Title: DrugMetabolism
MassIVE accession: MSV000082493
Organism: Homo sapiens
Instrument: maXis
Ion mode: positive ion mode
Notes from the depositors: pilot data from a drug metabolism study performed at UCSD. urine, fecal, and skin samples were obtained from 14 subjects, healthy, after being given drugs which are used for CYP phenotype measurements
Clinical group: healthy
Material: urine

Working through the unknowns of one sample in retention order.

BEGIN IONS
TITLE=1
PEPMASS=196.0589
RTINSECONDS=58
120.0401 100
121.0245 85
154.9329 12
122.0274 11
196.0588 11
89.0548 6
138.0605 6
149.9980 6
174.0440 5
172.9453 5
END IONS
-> Composition C9H10NO4+; not identified further. This scan alone may not settle the call. Some main peaks are unassigned, so the spectrum may be mixed.

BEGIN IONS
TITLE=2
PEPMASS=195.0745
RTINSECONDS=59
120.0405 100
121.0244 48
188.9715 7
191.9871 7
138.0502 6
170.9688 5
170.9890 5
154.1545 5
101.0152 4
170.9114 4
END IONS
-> Composition C9H11N2O3+; not identified further. This scan alone may not settle the call. Some main peaks are unassigned, so the spectrum may be mixed.

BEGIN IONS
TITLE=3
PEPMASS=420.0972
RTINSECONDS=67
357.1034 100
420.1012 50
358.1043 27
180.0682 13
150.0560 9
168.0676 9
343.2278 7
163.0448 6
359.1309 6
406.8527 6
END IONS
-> No formula scored well. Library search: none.

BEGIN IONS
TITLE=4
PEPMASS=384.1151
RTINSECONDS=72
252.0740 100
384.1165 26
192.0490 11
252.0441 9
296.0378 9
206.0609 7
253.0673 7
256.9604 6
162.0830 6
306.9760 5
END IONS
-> Mass differences fit C5H8O4 to 252.0740. Likely S-N6-succinyladenosine, O=C(O)CC(Nc1ncnc2c1ncn2C1OC(CO)C(O)C1O)C(=O)O (C14H17N5O8, [M+H]+).
Possible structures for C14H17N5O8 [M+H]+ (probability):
75% S-N6-succinyladenosine, O=C(O)CC(Nc1ncnc2c1ncn2C1OC(CO)C(O)C1O)C(=O)O
25% other

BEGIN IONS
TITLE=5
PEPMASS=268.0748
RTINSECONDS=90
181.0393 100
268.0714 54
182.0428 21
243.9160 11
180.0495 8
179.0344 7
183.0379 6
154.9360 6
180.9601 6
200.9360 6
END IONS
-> Tentative composition C11H14N3O3S+. This scan alone may not settle the call.
Possible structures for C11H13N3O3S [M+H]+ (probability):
29% COc1ccc2nc(SCC(N)C(=O)O)[nH]c2c1
71% other

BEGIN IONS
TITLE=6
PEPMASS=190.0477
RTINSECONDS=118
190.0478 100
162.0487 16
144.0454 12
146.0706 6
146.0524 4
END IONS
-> Composition C10H8NO3+; not identified further. This scan alone may not settle the call.

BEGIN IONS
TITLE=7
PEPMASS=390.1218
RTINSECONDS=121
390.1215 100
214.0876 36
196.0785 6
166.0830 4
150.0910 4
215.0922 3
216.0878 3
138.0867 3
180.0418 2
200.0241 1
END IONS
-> Mass differences fit C6H8O6 to 214.0876. C16H24NO8S+; most likely C16H24NO8S as [M]+. No structure assigned. Likely class: Cinnamic acids and derivatives. This scan alone may not settle the call.
Possible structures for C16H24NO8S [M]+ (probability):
12% COc1cc(C=CC(=O)OCC[N+](C)(C)C)cc(OC)c1OS(=O)(=O)O (in silico)
88% other

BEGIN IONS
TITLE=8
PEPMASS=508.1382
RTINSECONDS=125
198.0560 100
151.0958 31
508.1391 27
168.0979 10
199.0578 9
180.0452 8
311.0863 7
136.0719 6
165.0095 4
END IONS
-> Tentative composition C22H26N3O9S+.
Possible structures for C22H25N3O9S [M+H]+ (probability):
14% COc1c(C)cnc(CS(=O)c2nc3ccc(OC4OC(C(=O)O)C(O)C(O)C4O)cc3[nH]2)c1C (in silico)
86% other

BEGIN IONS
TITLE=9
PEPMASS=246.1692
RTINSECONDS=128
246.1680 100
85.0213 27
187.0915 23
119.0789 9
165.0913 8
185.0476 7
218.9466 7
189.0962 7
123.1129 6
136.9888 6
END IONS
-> Composition C12H24NO4+; not identified further. This scan alone may not settle the call.

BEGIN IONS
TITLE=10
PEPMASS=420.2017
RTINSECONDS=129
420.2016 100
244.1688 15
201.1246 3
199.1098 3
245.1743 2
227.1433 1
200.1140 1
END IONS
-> Mass differences fit C6H8O6 to 244.1688. Tentatively O=C(O)C1OC(Oc2ccc3c(c2)C24CCCCC2C(C3)NCC4)C(O)C(O)C1O or a related isomer (C22H29NO7, [M+H]+).
Possible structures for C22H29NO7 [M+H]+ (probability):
68% O=C(O)C1OC(Oc2ccc3c(c2)C24CCCCC2C(C3)NCC4)C(O)C(O)C1O
4% O=C(O)C1OC(Oc2ccc3c(c2)C24CCNC(CC2)CC4CC3)C(O)C(O)C1O
28% other

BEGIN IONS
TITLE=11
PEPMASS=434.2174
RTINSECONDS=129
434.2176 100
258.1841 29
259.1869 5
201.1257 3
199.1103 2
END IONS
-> Mass differences fit C6H8O6 to 258.1841. Tentatively dextrorphan O-glucuronide, CN1CCC23CCCCC2C1Cc1ccc(OC2OC(C(=O)O)C(O)C(O)C2O)cc13 or a related isomer (C23H31NO7, [M+H]+).
Possible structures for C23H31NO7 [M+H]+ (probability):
68% dextrorphan O-glucuronide, CN1CCC23CCCCC2C1Cc1ccc(OC2OC(C(=O)O)C(O)C(O)C2O)cc13
3% C[N+]1(C2OC(C(=O)[O-])C(O)C(O)C2O)CCC23CCCCC2C1Cc1ccc(O)cc13 (in silico)
29% other

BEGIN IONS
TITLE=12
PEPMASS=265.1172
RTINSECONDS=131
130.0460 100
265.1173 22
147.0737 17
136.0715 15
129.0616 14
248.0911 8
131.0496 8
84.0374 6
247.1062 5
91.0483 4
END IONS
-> [M+H]+ of C13H16N2O4: Phenylacetylglutamine, NC(=O)CCC(NC(=O)Cc1ccccc1)C(=O)O. Some main peaks are unassigned, so the spectrum may be mixed.

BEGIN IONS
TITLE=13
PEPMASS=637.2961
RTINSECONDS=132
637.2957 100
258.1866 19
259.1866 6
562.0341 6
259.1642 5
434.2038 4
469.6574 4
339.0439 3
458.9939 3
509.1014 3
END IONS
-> Composition C31H45N2O12+; not identified further. This scan alone may not settle the call.

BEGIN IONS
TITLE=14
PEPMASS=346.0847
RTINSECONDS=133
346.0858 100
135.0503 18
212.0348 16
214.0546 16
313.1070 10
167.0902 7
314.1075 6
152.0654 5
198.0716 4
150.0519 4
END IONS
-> C16H16N3O4S+; most likely C16H15N3O4S as [M+H]+. No structure assigned. This scan alone may not settle the call.
Possible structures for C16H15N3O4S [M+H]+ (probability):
17% COc1c(C(=O)O)cnc(CSc2nc3ccc(O)cc3[nH]2)c1C (in silico)
83% other

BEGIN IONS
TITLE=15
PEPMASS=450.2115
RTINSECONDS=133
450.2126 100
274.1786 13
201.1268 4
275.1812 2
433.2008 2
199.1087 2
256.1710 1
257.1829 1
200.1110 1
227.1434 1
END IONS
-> Mass differences fit C6H8O6 to 274.1786. C23H32NO8+; most likely C23H31NO8 as [M+H]+. No structure assigned.
Possible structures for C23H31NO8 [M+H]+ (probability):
11% C[N+]1([O-])CCC23CCCCC2C1Cc1ccc(OC2OC(C(=O)O)C(O)C(O)C2O)cc13 (in silico)
11% CN1CCC23CCCCC2C1C(O)c1ccc(OC2OC(C(=O)O)C(O)C(O)C2O)cc13
78% other
